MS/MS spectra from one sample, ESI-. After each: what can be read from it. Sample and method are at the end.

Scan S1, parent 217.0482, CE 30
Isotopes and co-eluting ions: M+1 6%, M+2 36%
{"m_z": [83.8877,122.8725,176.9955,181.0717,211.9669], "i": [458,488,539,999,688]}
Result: The ion is C6H14ClO6-. Another ion of the same compound would help confirm this. It comes off at 380 s.

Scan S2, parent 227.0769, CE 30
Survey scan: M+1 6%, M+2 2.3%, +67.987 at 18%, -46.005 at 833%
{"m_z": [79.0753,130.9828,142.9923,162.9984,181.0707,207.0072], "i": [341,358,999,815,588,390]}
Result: Best ion formula, uncertain: C7H15O8-. Some main peaks are unassigned, so the spectrum may be mixed. It comes off at 378 s.

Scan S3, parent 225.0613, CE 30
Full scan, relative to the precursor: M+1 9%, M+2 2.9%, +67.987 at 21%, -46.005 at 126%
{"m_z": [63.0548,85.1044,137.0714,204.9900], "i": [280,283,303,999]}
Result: Best ion formula, uncertain: C7H13O8-. Some main peaks are unassigned, so the spectrum may be mixed. It comes off at 378 s.

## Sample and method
Mass spectrometer: Thermo Q Exactive HF hybrid Orbitrap
Study design: HEK293T cells transfected with GFP or SCCPDH-Myc were treated with DMSO or the CF corrector VX-445 to probe the off-target SCCPDH. Untargeted metabolomics tests whether SCCPDH overexpression alters amino acid metabolism and whether VX-445 gives opposite changes.
Run type: pooled QC
This injection: chromatography: HILIC; XBridge BEH Amide (100 x 2.1mm,2.5um); material: HEK cells
Data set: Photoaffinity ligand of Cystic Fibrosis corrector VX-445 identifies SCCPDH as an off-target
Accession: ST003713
